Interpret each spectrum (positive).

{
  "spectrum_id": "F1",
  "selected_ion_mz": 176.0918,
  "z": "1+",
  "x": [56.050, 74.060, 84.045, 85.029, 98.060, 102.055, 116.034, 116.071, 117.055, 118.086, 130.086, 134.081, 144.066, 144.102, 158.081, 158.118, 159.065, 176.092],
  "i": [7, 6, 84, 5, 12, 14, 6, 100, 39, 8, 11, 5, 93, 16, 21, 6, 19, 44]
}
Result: Tentatively dimethyl 2-aminopentanedioate, COC(=O)CCC(N)C(=O)OC (C7H13NO4, [M+H]+). Likely class: Carboxylic acids and derivatives. It comes off at 5.6 min.
Peak assignments: m/z 176.092 C7H14NO4+ precursor | m/z 159.065 C7H11O4+ | m/z 158.081 C7H12NO3+ | m/z 144.066 C6H10NO3+ | m/z 134.081 C5H12NO3+ | m/z 130.086 C6H12NO2+ | m/z 118.086 C5H12NO2+ | m/z 117.055 C5H9O3+ | m/z 116.071 C5H10NO2+ | m/z 116.034 C4H6NO3+ | m/z 102.055 C4H8NO2+ | m/z 98.060 C5H8NO+ | m/z 85.029 C4H5O2+ | m/z 84.045 C4H6NO+ | m/z 74.060 C3H8NO+ | m/z 56.050 C3H6N+
Structure candidates for C7H13NO4 [M+H]+, most likely first: dimethyl 2-aminopentanedioate, COC(=O)CCC(N)C(=O)OC, p=50% | something else, p=50%

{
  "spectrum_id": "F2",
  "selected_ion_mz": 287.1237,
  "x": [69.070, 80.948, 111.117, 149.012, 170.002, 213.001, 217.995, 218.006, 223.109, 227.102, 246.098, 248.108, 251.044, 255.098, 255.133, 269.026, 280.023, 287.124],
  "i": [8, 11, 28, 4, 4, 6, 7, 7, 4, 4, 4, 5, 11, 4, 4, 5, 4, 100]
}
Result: Losses from the precursor: CH4O to 255.098, C2H4O2 to 227.102, CH2O2 + H2O to 223.109. By mass alone: 111.117 C8H15+, 69.070 C5H9+. No formula scored well. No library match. It comes off at 5.6 min.

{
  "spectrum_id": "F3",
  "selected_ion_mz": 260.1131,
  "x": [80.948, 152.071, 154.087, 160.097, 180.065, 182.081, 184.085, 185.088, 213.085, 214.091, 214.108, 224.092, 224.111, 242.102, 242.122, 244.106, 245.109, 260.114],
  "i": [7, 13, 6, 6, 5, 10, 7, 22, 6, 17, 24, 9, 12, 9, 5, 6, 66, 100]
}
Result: Losses from the precursor: H2O to 242.102, 2 H2O to 224.092, CH2O2 to 214.108. By mass alone: 160.097 C7H14NO3+, 154.087 C8H12NO2+, 152.071 C8H10NO2+. No formula scored well. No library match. It comes off at 5.7 min.

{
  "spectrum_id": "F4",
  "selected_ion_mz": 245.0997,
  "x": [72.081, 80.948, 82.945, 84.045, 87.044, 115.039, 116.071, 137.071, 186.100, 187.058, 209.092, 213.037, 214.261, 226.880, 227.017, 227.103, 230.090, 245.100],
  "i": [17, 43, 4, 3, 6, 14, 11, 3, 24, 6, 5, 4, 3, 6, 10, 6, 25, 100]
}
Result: By mass alone: 137.071 C7H9N2O+, 116.071 C5H10NO2+, 87.044 C4H7O2+, 84.045 C4H6NO+, 72.081 C4H10N+. No formula scored well. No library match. It comes off at 5.7 min.

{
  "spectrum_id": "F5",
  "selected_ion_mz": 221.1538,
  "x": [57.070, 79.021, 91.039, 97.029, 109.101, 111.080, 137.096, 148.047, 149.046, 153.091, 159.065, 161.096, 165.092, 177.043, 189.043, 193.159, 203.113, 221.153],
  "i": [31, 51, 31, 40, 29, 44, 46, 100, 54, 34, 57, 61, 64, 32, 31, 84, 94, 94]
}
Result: Ion C14H21O2+, likely [M+H]+ of C14H20O2; structure open. It comes off at 5.7 min.

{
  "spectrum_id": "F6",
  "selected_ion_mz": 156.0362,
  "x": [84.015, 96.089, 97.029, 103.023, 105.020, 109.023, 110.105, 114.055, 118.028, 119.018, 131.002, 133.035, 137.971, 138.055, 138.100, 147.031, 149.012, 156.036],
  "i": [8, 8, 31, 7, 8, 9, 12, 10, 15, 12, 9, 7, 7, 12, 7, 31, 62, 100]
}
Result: No formula scored well. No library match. It comes off at 5.7 min.

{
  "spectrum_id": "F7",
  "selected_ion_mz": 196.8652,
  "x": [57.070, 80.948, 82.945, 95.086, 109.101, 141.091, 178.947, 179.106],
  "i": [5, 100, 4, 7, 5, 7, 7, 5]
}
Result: No formula scored well. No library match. It comes off at 5.8 min.

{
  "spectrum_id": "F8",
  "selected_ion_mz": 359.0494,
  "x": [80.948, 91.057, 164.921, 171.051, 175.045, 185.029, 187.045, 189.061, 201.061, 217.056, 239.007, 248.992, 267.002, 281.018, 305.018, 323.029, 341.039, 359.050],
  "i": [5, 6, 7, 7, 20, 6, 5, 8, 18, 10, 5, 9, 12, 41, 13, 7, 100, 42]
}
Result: Losses from the precursor: H2O to 341.039, 3 H2O to 305.018. No formula scored well. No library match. It comes off at 5.9 min.

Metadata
Source given for the study: environmental samples
Preparation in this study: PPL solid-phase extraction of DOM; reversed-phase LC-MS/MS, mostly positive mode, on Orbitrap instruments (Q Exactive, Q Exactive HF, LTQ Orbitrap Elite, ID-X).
Material: algae extract 45% in marine DOM
Method: laboratory 24
Extract: PPL solid-phase extraction
Study: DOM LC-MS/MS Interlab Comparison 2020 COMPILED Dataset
